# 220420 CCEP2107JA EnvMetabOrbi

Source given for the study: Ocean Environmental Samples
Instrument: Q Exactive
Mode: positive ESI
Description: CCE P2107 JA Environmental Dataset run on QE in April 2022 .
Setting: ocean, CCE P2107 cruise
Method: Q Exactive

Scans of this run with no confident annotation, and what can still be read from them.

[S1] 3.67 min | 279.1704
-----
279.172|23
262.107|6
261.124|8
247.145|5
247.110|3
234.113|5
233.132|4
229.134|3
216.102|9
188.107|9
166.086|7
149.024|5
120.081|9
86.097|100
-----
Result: [M+H]+ of C15H22N2O3; a weak lead is H-Leu-Phe-OH, CC(C)CC(N)C(=O)NC(Cc1ccccc1)C(=O)O or something close to it. (p = 0.56).
Possible structures for C15H22N2O3 [M+H]+ (probability): 0.26 H-Leu-Phe-OH, CC(C)CC(N)C(=O)NC(Cc1ccccc1)C(=O)O | 0.07 H-Ile-Phe, CCC(C)C(N)C(=O)NC(Cc1ccccc1)C(=O)O | 0.67 other
Peaks: 279.172: C15H23N2O3+ precursor | 247.145: C14H19N2O2+ | 234.113: C13H16NO3+ | 216.102: C13H14NO2+ | 188.107: C12H14NO+ | 166.086: C9H12NO2+ | 149.024: C8H5O3+ | 120.081: C8H10N+ | 86.097: C5H12N+

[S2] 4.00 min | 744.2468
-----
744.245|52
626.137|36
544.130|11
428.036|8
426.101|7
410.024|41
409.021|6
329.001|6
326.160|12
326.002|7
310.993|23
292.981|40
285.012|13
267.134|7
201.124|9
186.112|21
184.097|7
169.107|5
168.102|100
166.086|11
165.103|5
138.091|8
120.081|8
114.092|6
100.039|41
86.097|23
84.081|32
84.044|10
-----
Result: Low-mass fragments fit 168.102 C9H14NO2+, 166.086 C9H12NO2+, 165.103 C9H13N2O+, 138.091 C8H12NO+, 120.081 C8H10N+, 114.092 C6H12NO+, 100.039 C4H6NO2+, 86.097 C5H12N+, 84.081 C5H10N+, 84.044 C4H6NO+. Possible markers: 86.097 (leucine or isoleucine immonium), 84.081 (lysine or pipecolate immonium).

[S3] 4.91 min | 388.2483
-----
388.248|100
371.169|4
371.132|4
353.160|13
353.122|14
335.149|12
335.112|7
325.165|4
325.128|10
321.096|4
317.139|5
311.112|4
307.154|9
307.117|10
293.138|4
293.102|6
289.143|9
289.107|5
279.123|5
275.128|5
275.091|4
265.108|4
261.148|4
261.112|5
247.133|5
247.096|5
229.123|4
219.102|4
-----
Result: Unknown.
